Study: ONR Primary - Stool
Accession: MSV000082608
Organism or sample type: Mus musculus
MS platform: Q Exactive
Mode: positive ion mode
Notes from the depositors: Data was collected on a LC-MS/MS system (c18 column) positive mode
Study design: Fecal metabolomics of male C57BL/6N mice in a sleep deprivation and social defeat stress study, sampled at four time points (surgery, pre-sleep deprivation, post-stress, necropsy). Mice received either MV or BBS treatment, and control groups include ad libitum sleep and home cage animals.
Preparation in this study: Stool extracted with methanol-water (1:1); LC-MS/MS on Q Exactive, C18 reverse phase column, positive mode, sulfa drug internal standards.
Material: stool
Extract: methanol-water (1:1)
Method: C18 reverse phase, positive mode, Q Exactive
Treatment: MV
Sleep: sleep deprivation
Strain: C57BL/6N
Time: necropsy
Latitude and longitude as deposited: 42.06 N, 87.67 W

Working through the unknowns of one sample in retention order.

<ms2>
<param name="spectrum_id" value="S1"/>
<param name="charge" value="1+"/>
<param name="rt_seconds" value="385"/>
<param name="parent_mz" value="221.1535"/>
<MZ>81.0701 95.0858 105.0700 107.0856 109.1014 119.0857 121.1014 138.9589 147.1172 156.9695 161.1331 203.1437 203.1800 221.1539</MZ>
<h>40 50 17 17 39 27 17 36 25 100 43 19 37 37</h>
<ion>"C6H9+" "C7H11+" "C8H9+" "C8H11+" "C8H13+" "C9H11+" "C9H13+" "" "C11H15+ (C3H6O2 lost)" "" "C12H17+ (C2H4O2 lost)" "C14H19O+ (H2O lost)" "" "C14H21O2+ precursor"</ion>
</ms2>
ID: Ion formula C14H21O2+; adduct and structure open.

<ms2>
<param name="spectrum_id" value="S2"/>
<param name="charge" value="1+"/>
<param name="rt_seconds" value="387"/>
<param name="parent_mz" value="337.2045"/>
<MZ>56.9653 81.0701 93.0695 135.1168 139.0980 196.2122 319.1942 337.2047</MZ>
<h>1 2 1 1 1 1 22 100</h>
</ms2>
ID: Neutral losses: H2O to 319.1942. Fragments with one fitting formula: 135.1168 C10H15+, 93.0695 C7H9+, 81.0701 C6H9+. Ranked ion formulas (unconfirmed): C17H29N4OS+ (score 0.45, explains 81%).

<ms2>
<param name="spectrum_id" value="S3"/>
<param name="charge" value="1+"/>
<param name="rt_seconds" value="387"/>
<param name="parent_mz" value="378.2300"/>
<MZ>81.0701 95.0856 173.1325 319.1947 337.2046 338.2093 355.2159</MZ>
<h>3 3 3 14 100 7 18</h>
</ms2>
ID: Ranked ion formulas (unconfirmed): C21H33ClN3O+ (score 0.27, explains 80%).

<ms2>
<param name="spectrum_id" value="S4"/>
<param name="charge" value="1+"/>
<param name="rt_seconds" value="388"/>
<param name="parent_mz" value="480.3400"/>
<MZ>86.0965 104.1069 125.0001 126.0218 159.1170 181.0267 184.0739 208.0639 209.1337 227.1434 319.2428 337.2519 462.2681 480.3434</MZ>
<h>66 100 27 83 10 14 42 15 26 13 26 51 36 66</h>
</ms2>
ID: Fragments with one fitting formula: 159.1170 C12H15+, 104.1069 C5H14NO+, 86.0965 C5H12N+. Commonly read as 104.1069 (choline), though other structures fit.

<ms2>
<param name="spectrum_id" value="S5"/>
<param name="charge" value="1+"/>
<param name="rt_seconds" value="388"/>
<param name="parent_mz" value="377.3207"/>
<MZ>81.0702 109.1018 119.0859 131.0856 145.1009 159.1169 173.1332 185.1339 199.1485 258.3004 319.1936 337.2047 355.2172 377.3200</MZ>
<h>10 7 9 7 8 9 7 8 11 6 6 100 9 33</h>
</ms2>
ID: Tentative composition C28H41+. This scan alone may not settle the call. Some main peaks are unassigned, so the spectrum may be mixed.

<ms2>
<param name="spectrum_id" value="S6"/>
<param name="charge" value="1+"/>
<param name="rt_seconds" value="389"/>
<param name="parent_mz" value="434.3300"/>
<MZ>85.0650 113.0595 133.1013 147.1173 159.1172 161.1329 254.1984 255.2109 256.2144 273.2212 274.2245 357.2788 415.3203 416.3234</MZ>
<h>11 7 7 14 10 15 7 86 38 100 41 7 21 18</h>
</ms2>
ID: Fragments with one fitting formula: 161.1329 C12H17+, 159.1172 C12H15+, 147.1173 C11H15+, 133.1013 C10H13+, 85.0650 C5H9O+.

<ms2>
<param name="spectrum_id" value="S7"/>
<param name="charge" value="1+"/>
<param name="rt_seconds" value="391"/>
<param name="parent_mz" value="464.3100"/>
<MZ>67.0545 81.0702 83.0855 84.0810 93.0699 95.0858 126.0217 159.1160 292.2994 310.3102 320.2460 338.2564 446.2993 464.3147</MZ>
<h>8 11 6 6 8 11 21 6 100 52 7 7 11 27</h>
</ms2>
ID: Neutral losses: H2O to 446.2993. Fragments with one fitting formula: 95.0858 C7H11+, 93.0699 C7H9+, 84.0810 C5H10N+, 83.0855 C6H11+, 81.0702 C6H9+, 67.0545 C5H7+. Ranked ion formulas (unconfirmed): C25H42N3O5+ (score 0.17, explains 87%).

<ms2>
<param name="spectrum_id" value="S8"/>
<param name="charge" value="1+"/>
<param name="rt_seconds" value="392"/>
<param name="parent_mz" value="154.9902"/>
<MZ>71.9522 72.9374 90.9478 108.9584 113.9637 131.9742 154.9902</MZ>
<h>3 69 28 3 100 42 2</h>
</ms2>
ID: Likely inorganic or metal-containing ion.

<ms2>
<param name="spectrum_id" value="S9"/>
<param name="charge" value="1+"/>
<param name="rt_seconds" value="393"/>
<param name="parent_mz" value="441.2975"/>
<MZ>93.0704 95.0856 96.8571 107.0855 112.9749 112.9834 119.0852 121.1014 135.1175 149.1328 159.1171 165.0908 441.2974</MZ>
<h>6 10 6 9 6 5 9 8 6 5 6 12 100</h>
<ion>"C7H9+" "C7H11+" "" "C8H11+" "" "" "C9H11+" "C9H13+" "C10H15+" "C11H17+" "C12H15+" "C10H13O2+" "C26H42NaO4+ precursor"</ion>
</ms2>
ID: [M+Na]+ of C26H42O4; a weak lead is Maxacalcitol, C=C1C(=CC=C2CCCC3(C)C2CCC3C(C)OCCC(C)(C)O)CC(O)CC1O or something close to it. Class: Steroids and steroid derivatives.
Possible structures for C26H42O4 [M+Na]+ (probability): Maxacalcitol, C=C1C(=CC=C2CCCC3(C)C2CCC3C(C)OCCC(C)(C)O)CC(O)CC1O (33%) | C=C1C(=CC=C2CCCC3(C)C2CCC3C(C)COCC(C)(C)O)CC(O)CC1O (4%) | none of these (63%)

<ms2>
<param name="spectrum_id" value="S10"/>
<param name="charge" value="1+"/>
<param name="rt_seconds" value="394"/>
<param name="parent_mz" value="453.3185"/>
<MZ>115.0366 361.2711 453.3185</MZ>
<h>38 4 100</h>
<ion>"C3H8NaO3+" "C21H38NaO3+ (C3H8O3 lost)" "C24H46NaO6+ precursor"</ion>
</ms2>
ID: Ion C24H46NaO6+, likely [M+Na]+ of C24H46O6; structure open.

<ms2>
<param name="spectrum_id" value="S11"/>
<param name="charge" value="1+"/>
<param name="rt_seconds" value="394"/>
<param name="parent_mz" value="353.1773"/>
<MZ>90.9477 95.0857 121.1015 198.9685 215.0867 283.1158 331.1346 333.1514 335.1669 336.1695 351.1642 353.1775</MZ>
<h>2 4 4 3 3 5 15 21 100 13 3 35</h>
<ion>"" "C7H11+" "" "" "" "" "" "" "C20H20FN4+ (H2O lost)" "" "" "C20H22FN4O+ precursor"</ion>
</ms2>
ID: Ion formula C20H22FN4O+; adduct and structure open. This scan alone may not settle the call.

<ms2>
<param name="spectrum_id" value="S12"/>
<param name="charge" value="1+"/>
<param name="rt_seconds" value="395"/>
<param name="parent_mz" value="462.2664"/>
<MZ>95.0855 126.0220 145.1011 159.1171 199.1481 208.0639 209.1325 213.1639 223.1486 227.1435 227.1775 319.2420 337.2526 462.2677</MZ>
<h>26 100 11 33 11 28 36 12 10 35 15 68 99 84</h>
<ion>"C7H11+" "C2H8NO3S+" "C11H13+" "C12H15+" "C15H19+" "C7H14NO4S+" "C16H17+" "C16H21+" "C17H19+" "C16H19O+" "" "C24H31+" "C24H33O+" "C26H40NO4S+ precursor"</ion>
</ms2>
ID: Tentative composition C26H40NO4S+.

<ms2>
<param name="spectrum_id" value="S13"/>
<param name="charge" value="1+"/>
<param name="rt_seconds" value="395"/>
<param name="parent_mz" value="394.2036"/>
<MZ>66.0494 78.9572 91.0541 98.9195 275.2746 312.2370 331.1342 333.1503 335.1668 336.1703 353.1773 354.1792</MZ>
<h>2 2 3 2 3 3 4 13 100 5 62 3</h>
<ion>"" "" "" "" "" "" "C20H16FN4+ (C2H9NO lost)" "C20H18FN4+ (C2H7NO lost)" "C20H20FN4+ (C2H5NO lost)" "" "C20H22FN4O+ (C2H3N lost)" ""</ion>
</ms2>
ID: Tentative composition C22H25FN5O+. Another ion of the same compound would help confirm this.

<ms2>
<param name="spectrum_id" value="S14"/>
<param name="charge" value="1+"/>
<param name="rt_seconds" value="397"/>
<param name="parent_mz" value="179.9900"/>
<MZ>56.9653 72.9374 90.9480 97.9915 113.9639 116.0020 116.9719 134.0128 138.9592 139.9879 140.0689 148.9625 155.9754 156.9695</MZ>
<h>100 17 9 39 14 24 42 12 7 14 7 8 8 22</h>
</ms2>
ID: Likely inorganic or metal-containing ion.

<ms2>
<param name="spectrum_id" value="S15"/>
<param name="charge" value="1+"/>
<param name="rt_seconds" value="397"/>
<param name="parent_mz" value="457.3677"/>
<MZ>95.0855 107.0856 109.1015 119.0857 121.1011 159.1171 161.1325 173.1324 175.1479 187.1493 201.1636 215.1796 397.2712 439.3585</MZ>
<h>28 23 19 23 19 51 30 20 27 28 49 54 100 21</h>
<ion>"C7H11+" "C8H11+" "C8H13+" "C9H11+" "C9H13+" "C12H15+" "C12H17+" "C13H17+" "C13H19+" "" "C15H21+" "C16H23+" "" "C30H47O2+ (H2O lost)"</ion>
</ms2>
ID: Ion C30H49O3+, likely [M+H]+ of C30H48O3; structure open. Class: Prenol lipids.

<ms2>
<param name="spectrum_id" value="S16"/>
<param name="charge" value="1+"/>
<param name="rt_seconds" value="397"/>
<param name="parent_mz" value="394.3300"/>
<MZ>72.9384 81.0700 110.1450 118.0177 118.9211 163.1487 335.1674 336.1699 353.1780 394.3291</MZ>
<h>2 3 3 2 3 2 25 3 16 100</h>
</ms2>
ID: Fragments with one fitting formula: 163.1487 C12H19+, 81.0700 C6H9+.

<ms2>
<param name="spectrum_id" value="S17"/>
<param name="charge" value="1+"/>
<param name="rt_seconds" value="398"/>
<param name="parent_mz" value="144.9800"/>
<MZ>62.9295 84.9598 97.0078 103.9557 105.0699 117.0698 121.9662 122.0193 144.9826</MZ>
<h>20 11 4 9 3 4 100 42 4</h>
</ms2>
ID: Likely inorganic or metal-containing ion.

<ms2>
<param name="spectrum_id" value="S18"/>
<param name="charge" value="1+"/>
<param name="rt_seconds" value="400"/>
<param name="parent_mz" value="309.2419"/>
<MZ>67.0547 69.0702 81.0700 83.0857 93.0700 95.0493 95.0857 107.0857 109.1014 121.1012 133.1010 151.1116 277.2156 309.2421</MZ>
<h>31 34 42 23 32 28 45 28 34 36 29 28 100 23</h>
<ion>"C5H7+" "C5H9+" "C6H9+" "C6H11+" "C7H9+" "C6H7O+" "C7H11+" "C8H11+" "C8H13+" "C9H13+" "C10H13+" "C10H15O+" "C18H29O2+ (CH4O lost)" "C19H33O3+ precursor"</ion>
</ms2>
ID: A weak lead: FA 18:3;O methyl ester, C19H32O3, [M+H]+.

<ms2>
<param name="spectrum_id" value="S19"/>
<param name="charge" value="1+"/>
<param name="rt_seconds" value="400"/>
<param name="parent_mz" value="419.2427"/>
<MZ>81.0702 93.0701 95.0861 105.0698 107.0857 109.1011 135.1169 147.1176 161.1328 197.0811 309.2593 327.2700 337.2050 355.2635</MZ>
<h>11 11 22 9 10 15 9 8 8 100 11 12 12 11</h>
<ion>"C6H9+" "C7H9+" "C7H11+" "C8H9+" "C8H11+" "C8H13+" "C10H15+" "C11H15+" "C12H17+" "C10H13O4+" "" "" "" ""</ion>
</ms2>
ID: Ion C24H35O6+, likely [M+H]+ of C24H34O6; structure open.

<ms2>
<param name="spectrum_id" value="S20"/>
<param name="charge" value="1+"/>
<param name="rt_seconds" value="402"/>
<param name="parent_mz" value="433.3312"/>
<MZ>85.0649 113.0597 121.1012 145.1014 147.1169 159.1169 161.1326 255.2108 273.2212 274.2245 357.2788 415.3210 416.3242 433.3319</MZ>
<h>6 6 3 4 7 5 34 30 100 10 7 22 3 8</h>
<ion>"C5H9O+" "C6H9O2+" "" "" "C11H15+" "C12H15+" "C12H17+" "C19H27+" "C19H29O+" "" "C24H37O2+ (C3H8O2 lost)" "C27H43O3+ (H2O lost)" "" "C27H45O4+ precursor"</ion>
</ms2>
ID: [M+H]+ of C27H44O4; a weak lead is Barbourgenin, CC1C2C(CC3C4CCC5CC(O)CCC5(C)C4CCC32C)OC12CCC(CO)CO2 or something close to it.

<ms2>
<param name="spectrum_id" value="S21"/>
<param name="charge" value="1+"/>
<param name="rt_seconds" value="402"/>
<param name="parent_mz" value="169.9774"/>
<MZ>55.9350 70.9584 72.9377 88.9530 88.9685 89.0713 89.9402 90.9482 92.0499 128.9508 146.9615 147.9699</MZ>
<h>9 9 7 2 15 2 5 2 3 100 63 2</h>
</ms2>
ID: Likely inorganic or metal-containing ion.

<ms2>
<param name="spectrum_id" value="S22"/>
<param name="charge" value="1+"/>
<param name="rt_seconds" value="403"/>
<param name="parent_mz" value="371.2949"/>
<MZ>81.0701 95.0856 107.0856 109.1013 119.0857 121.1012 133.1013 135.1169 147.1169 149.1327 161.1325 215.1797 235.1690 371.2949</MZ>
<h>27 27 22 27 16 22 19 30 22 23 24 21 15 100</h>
<ion>"C6H9+" "C7H11+" "C8H11+" "C8H13+" "C9H11+" "C9H13+" "C10H13+" "C10H15+" "C11H15+" "C11H17+" "C12H17+" "C16H23+" "C15H23O2+" "C25H39O2+ precursor"</ion>
</ms2>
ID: [M+H-2H2O]+ of C25H42O4; probably Methyl Deoxycholate, COC(=O)CCC(C)C1CCC2C3CCC4CC(O)CCC4(C)C3CC(O)C12C or a near isomer. Class: Steroids and steroid derivatives.
Possible structures (probability): Methyl Deoxycholate, COC(=O)CCC(C)C1CCC2C3CCC4CC(O)CCC4(C)C3CC(O)C12C as [M+H-2H2O]+ (30%) | COC(=O)CCC(C)C1CCC2C3C(O)CC4CC(O)CCC4(C)C3CCC12C as [M+H-2H2O]+ (6%) | COC(=O)CCC(C)C1CCC2C3CCC4C=CCCC4(C)C3CC(O)C12C as [M+H-H2O]+ (5%) | COC(=O)CCC(C)C1CCC2C3CCC4CC(O)CCC4(C)C3C(O)CC12C as [M+H-2H2O]+ (5%) | CC(CCC(=O)O)C1(C)CCC2C3C(O)CC4CC(O)CCC4(C)C3CCC21C as [M+H-2H2O]+ (3%) | none of these (51%)

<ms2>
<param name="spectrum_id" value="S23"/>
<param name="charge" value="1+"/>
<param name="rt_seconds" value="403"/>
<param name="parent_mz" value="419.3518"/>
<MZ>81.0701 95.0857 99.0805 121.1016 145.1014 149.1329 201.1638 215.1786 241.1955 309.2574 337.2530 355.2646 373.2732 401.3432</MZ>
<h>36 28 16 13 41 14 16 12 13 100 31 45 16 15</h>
<ion>"C6H9+" "C7H11+" "C6H11O+" "C9H13+" "C11H13+" "C11H17+" "C15H21+" "C16H23+" "" "" "" "" "" "C27H45O2+ (H2O lost)"</ion>
</ms2>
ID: Ion formula C27H47O3+; adduct and structure open. Class: Steroids and steroid derivatives.
Possible structures for C27H46O3 [M+H]+ (probability): 7alpha,25-dihydroxycholesterol, CC(CCCC(C)(C)O)C1CCC2C3C(O)C=C4CC(O)CCC4(C)C3CCC12C (25%) | 24,26-dihydroxycholesterol, CC(CO)C(O)CCC(C)C1CCC2C3CC=C4CC(O)CCC4(C)C3CCC12C (14%) | cholest-5-ene-3beta,7alpha,26-triol, CC(CO)CCCC(C)C1CCC2C3C(O)C=C4CC(O)CCC4(C)C3CCC12C (10%) | 24S,25-dihydroxycholesterol, CC(CCC(O)C(C)(C)O)C1CCC2C3CC=C4CC(O)CCC4(C)C3CCC12C (8%) | CC(C)C(O)CCC(C)C1CCC2C3CC=C4CC(O)CC(O)C4(C)C3CCC12C (4%) | none of these (39%)

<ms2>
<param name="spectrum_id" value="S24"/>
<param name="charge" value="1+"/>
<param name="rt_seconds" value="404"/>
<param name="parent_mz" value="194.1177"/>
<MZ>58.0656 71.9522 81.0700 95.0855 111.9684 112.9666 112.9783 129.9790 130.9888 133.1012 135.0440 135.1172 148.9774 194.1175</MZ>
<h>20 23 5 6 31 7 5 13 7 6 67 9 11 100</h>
<ion>"C3H8N+" "" "C6H9+" "C7H11+ (C4H5NO2 lost)" "" "" "" "" "" "C10H13+ (CH3NO2 lost)" "C8H7O2+ (C3H9N lost)" "C10H15+ (CHNO2 lost)" "" "C11H16NO2+ precursor"</ion>
</ms2>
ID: Tentatively (4-carboxyphenyl)methyl-trimethylazanium, C[N+](C)(C)Cc1ccc(C(=O)O)cc1 (C11H16NO2, [M]+).
Possible structures for C11H16NO2 [M]+ (probability): (4-carboxyphenyl)methyl-trimethylazanium, C[N+](C)(C)Cc1ccc(C(=O)O)cc1 (51%) | none of these (49%)

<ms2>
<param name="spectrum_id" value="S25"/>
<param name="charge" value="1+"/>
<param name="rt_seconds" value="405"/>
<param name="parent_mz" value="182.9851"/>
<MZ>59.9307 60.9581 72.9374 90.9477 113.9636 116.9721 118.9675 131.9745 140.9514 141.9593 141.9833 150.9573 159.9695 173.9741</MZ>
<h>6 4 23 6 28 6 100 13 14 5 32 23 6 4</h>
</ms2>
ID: Likely inorganic or metal-containing ion.

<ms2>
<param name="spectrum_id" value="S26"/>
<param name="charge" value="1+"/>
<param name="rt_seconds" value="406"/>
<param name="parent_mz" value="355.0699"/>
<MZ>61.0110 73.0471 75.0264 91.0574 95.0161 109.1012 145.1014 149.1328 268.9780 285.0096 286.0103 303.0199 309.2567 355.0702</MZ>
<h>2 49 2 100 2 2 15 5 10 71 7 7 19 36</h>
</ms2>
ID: Likely siloxane background ion.

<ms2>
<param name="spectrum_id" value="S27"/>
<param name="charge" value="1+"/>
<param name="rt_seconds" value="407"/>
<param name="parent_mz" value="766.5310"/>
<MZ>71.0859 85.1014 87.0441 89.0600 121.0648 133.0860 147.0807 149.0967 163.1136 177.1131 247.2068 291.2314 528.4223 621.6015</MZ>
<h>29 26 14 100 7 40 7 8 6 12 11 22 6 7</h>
<ion>"C5H11+" "C6H13+" "C4H7O2+" "C4H9O2+" "C8H9O+" "C6H13O3+" "C10H11O+" "C10H13O+" "" "C8H17O4+" "C17H27O+" "C19H31O2+" "" ""</ion>
</ms2>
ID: [M+NH4]+ of C39H72O13; a weak lead is CCCCCCCCCc1ccc(OCCOCCOCCOCCOCCOCCOCCOCCOCCOCCOCCOCCO)cc1 or something close to it. Class: Phenol ethers.
Possible structures for C39H72O13 [M+NH4]+ (probability): CCCCCCCCCc1ccc(OCCOCCOCCOCCOCCOCCOCCOCCOCCOCCOCCOCCO)cc1 (34%) | CCCCCCC(C)(C)c1ccc(OCCOCCOCCOCCOCCOCCOCCOCCOCCOCCOCCOCCO)cc1 (10%) | CCC(C)CCC(CC)c1ccc(OCCOCCOCCOCCOCCOCCOCCOCCOCCOCCOCCOCCO)cc1 (6%) | CCCCC(CCCC)c1ccc(OCCOCCOCCOCCOCCOCCOCCOCCOCCOCCOCCOCCO)cc1 (3%) | none of these (47%)

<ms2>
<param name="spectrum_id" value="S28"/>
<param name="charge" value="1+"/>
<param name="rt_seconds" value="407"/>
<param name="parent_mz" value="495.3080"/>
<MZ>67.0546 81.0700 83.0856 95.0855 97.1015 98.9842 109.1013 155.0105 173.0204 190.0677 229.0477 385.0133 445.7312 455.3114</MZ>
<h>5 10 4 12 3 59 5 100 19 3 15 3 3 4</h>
<ion>"C5H7+" "C6H9+" "C6H11+" "C7H11+" "" "H4O4P+" "C8H13+" "C3H8O5P+" "C3H10O6P+" "" "C6H14O7P+" "" "" ""</ion>
</ms2>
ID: Ion C24H48O8P+, likely [M+H]+ of C24H47O8P; structure open. Class: Glycerophospholipids.

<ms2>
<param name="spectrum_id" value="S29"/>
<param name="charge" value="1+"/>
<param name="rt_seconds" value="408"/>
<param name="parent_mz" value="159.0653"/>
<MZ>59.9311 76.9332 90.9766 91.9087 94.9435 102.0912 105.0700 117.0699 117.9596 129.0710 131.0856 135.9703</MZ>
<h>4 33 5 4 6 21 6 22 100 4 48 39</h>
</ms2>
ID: Likely inorganic or metal-containing ion. This scan alone may not settle the call.
